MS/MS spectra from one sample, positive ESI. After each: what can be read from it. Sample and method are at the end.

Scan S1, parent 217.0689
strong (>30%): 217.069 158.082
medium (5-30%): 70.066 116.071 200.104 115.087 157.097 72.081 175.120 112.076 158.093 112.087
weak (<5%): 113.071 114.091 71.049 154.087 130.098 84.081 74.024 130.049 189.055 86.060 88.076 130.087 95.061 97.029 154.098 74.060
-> Small ions: 113.071 C5H9N2O+, 112.076 C6H10NO+, 71.049 C4H7O+, 70.066 C4H8N+. Eluted at 1.3 min.

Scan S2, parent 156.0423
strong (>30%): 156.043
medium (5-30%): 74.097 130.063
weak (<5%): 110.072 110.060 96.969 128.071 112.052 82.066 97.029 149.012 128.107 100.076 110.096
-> Small ions: 97.029 C5H5O2+. Eluted at 1.3 min.

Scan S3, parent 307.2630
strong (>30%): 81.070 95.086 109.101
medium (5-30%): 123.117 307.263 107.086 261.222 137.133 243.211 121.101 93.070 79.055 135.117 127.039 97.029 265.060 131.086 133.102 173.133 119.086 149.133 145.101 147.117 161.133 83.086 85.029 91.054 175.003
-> Ion C20H35O2+, likely [M+H]+ of C20H34O2; structure open. Class: Fatty Acyls. Eluted at 1.3 min.
Annotated peaks: 307.263: C20H35O2+ (precursor); 261.222: C18H29O+ (C2H6O lost); 243.211: C18H27+ (C2H8O2 lost); 161.133: C12H17+; 149.133: C11H17+; 147.117: C11H15+; 145.101: C11H13+; 137.133: C10H17+; 135.117: C10H15+; 133.102: C10H13+; 131.086: C10H11+; 123.117: C9H15+; 121.101: C9H13+; 119.086: C9H11+; 109.101: C8H13+; 107.086: C8H11+; 97.029: C5H5O2+; 95.086: C7H11+; 93.070: C7H9+; 91.054: C7H7+; 85.029: C4H5O2+; 83.086: C6H11+; 81.070: C6H9+; 79.055: C6H7+

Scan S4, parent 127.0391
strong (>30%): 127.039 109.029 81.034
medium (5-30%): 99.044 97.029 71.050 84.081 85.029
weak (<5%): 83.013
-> Neutral losses: H2O to 109.029, CO to 99.044, CH2O to 97.029, CH2O2 to 81.034. Small ions: 109.029 C6H5O2+, 99.044 C5H7O2+, 97.029 C5H5O2+, 85.029 C4H5O2+, 83.013 C4H3O2+, 81.034 C5H5O+, 71.050 C4H7O+. Eluted at 1.3 min.

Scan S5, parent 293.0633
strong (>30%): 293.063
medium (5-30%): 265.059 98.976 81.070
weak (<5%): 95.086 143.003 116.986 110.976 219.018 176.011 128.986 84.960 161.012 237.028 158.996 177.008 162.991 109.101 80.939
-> Likely calcium adduct ion: CaC6H18N2O7Na+. Eluted at 1.3 min.

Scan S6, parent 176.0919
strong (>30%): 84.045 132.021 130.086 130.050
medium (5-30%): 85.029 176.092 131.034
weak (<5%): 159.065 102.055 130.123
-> Tentatively Poly(gamma-ethyl L-glutamate), CCOC(=O)CCC(N)C(=O)O (C7H13NO4, [M+H]+). Class: Carboxylic acids and derivatives. Eluted at 1.3 min.
Annotated peaks: 176.092: C7H14NO4+ (precursor); 131.034: C5H7O4+ (C2H7N lost); 130.086: C6H12NO2+ (CH2O2 lost); 130.050: C5H8NO3+ (C2H6O lost); 85.029: C4H5O2+ (C3H9NO2 lost); 84.045: C4H6NO+ (C3H8O3 lost)
Chance of each structure for C7H13NO4 [M+H]+: Poly(gamma-ethyl L-glutamate), CCOC(=O)CCC(N)C(=O)O: 0.63; other: 0.37

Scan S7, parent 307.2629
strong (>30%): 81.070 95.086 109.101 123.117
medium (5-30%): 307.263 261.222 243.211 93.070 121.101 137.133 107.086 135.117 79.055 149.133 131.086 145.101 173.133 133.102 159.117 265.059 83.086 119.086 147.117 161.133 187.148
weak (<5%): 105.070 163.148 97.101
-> Ion C20H35O2+, likely [M+H]+ of C20H34O2; structure open. Eluted at 1.4 min.
Annotated peaks: 307.263: C20H35O2+ (precursor); 261.222: C18H29O+ (C2H6O lost); 243.211: C18H27+ (C2H8O2 lost); 163.148: C12H19+; 161.133: C12H17+; 159.117: C12H15+; 149.133: C11H17+; 147.117: C11H15+; 145.101: C11H13+; 137.133: C10H17+; 135.117: C10H15+; 133.102: C10H13+; 131.086: C10H11+; 123.117: C9H15+; 121.101: C9H13+; 119.086: C9H11+; 109.101: C8H13+; 107.086: C8H11+; 105.070: C8H9+; 97.101: C7H13+; 95.086: C7H11+; 93.070: C7H9+; 83.086: C6H11+; 81.070: C6H9+; 79.055: C6H7+

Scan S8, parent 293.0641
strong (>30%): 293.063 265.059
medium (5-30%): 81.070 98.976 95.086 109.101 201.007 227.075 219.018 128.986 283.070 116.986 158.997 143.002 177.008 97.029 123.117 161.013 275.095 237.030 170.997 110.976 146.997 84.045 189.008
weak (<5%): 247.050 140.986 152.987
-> Likely calcium adduct ion: CaC6H18N2O7Na+. Eluted at 1.5 min.

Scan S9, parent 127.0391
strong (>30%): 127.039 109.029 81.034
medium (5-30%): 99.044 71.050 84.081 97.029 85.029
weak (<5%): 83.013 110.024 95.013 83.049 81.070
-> Neutral losses: H2O to 109.029, CO to 99.044, CH2O to 97.029, CH2O2 to 81.034. Small ions: 109.029 C6H5O2+, 99.044 C5H7O2+, 97.029 C5H5O2+, 85.029 C4H5O2+, 83.013 C4H3O2+, 81.034 C5H5O+, 71.050 C4H7O+. Eluted at 1.5 min.

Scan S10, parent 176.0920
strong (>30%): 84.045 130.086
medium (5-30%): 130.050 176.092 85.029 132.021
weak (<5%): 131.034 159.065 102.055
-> [M+H]+ of C7H13NO4, probably Poly(gamma-ethyl L-glutamate), CCOC(=O)CCC(N)C(=O)O. Eluted at 1.5 min.
Annotated peaks: 176.092: C7H14NO4+ (precursor); 131.034: C5H7O4+ (C2H7N lost); 130.086: C6H12NO2+ (CH2O2 lost); 130.050: C5H8NO3+ (C2H6O lost); 85.029: C4H5O2+ (C3H9NO2 lost); 84.045: C4H6NO+ (C3H8O3 lost)
Chance of each structure for C7H13NO4 [M+H]+: Poly(gamma-ethyl L-glutamate), CCOC(=O)CCC(N)C(=O)O: 0.77; other: 0.23

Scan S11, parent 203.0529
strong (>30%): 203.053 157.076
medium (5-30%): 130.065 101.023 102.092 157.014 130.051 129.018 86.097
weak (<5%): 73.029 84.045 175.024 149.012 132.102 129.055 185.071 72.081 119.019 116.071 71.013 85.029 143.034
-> Small ions: 157.076 C10H9N2+, 157.014 C6H5O5+, 130.065 C9H8N+, 130.051 C5H8NO3+, 84.045 C4H6NO+, 73.029 C3H5O2+. Eluted at 1.5 min.

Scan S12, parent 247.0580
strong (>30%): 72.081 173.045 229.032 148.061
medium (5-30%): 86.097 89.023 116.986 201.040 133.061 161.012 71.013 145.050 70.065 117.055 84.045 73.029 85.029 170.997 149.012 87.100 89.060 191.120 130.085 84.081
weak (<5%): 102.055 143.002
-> Small ions: 117.055 C5H9O3+, 89.060 C4H9O2+, 89.023 C3H5O3+, 86.097 C5H12N+, 85.029 C4H5O2+, 84.081 C5H10N+, 84.045 C4H6NO+, 73.029 C3H5O2+, 72.081 C4H10N+, 71.013 C3H3O2+, 70.065 C4H8N+. Eluted at 1.5 min.

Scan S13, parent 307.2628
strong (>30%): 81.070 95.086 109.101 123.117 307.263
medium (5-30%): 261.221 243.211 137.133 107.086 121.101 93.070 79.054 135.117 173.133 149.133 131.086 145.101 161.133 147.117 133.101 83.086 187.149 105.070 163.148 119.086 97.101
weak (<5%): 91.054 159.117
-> Ion C20H35O2+, likely [M+H]+ of C20H34O2; structure open. Eluted at 1.6 min.
Annotated peaks: 307.263: C20H35O2+ (precursor); 261.221: C18H29O+ (C2H6O lost); 243.211: C18H27+ (C2H8O2 lost); 163.148: C12H19+; 161.133: C12H17+; 159.117: C12H15+; 149.133: C11H17+; 147.117: C11H15+; 145.101: C11H13+; 137.133: C10H17+; 135.117: C10H15+; 133.101: C10H13+; 131.086: C10H11+; 123.117: C9H15+; 121.101: C9H13+; 119.086: C9H11+; 109.101: C8H13+; 107.086: C8H11+; 105.070: C8H9+; 97.101: C7H13+; 95.086: C7H11+; 93.070: C7H9+; 91.054: C7H7+; 83.086: C6H11+; 81.070: C6H9+; 79.054: C6H7+

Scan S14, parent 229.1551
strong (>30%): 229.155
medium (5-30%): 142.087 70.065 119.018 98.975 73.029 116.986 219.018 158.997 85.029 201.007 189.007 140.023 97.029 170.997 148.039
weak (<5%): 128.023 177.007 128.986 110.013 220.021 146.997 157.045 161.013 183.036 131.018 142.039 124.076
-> Best ion formula, uncertain: C11H21N2O3+. A better scan would help confirm this. Eluted at 1.8 min.

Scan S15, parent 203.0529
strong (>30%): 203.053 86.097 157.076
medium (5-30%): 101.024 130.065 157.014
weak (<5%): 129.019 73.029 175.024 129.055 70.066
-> Small ions: 157.076 C10H9N2+, 157.014 C6H5O5+, 130.065 C9H8N+, 129.019 C5H5O4+, 73.029 C3H5O2+. Eluted at 1.8 min.

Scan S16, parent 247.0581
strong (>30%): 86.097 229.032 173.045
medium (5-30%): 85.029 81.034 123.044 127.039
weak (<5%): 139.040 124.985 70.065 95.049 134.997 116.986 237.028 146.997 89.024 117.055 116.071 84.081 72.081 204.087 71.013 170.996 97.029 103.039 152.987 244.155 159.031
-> Small ions: 127.039 C6H7O3+, 123.044 C7H7O2+, 86.097 C5H12N+, 85.029 C4H5O2+, 81.034 C5H5O+. Eluted at 1.8 min.

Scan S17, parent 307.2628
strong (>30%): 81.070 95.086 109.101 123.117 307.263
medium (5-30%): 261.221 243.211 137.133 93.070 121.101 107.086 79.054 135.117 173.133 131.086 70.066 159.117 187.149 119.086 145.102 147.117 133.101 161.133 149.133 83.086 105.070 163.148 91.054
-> Ion C20H35O2+, likely [M+H]+ of C20H34O2; structure open. Eluted at 1.9 min.
Annotated peaks: 307.263: C20H35O2+ (precursor); 261.221: C18H29O+ (C2H6O lost); 243.211: C18H27+ (C2H8O2 lost); 163.148: C12H19+; 161.133: C12H17+; 159.117: C12H15+; 149.133: C11H17+; 147.117: C11H15+; 145.102: C11H13+; 137.133: C10H17+; 135.117: C10H15+; 133.101: C10H13+; 131.086: C10H11+; 123.117: C9H15+; 121.101: C9H13+; 119.086: C9H11+; 109.101: C8H13+; 107.086: C8H11+; 105.070: C8H9+; 95.086: C7H11+; 93.070: C7H9+; 91.054: C7H7+; 83.086: C6H11+; 81.070: C6H9+; 79.054: C6H7+

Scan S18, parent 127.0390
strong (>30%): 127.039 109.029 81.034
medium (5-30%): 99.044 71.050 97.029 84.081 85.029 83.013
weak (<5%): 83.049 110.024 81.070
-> Neutral losses: H2O to 109.029, CO to 99.044, CH2O to 97.029, CH2O2 to 81.034. Small ions: 109.029 C6H5O2+, 99.044 C5H7O2+, 97.029 C5H5O2+, 85.029 C4H5O2+, 83.049 C5H7O+, 83.013 C4H3O2+, 81.034 C5H5O+, 71.050 C4H7O+. Eluted at 1.9 min.

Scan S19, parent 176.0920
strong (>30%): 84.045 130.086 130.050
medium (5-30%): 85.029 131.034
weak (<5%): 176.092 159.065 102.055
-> [M+H]+ of C7H13NO4, probably Poly(gamma-ethyl L-glutamate), CCOC(=O)CCC(N)C(=O)O. Eluted at 2.0 min.
Annotated peaks: 176.092: C7H14NO4+ (precursor); 131.034: C5H7O4+ (C2H7N lost); 130.086: C6H12NO2+ (CH2O2 lost); 130.050: C5H8NO3+ (C2H6O lost); 85.029: C4H5O2+ (C3H9NO2 lost); 84.045: C4H6NO+ (C3H8O3 lost)
Chance of each structure for C7H13NO4 [M+H]+: Poly(gamma-ethyl L-glutamate), CCOC(=O)CCC(N)C(=O)O: 0.77; other: 0.23

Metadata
Species named by the depositors: Solanum lycopersicum
Instrument: Q Exactive
Preparation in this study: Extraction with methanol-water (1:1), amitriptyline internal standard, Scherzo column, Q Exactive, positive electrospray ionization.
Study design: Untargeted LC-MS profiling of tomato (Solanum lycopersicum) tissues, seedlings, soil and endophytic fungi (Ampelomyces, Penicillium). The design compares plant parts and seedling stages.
This injection: extract: methanol-water (1:1); material: soil; method: Scherzo column, positive ESI, Q Exactive
Project: Tomato Endophyte Positive Mode
Accession: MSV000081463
